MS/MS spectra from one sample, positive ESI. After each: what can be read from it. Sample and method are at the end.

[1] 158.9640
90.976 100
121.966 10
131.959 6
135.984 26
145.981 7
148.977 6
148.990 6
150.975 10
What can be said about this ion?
Likely inorganic or metal-containing ion. Retention 14.6 min.

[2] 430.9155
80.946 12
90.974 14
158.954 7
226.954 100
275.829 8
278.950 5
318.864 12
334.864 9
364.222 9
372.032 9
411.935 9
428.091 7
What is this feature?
Likely inorganic or metal-containing ion. A better scan would help confirm this. Retention 14.6 min.

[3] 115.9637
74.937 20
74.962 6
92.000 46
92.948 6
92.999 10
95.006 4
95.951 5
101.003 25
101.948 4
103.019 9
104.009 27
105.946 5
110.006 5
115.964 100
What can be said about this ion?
Likely inorganic or metal-containing ion. A better scan would help confirm this. Retention 14.7 min.

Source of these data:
Organism: Citrus sinensis
MS platform: maXis 4G
Preparation in this study: Leaf tissue extracted with ethanol; LC-MS on a maXis 4G QTOF, plate-based runs with ethanol blanks and pooled QC injections.
Sample: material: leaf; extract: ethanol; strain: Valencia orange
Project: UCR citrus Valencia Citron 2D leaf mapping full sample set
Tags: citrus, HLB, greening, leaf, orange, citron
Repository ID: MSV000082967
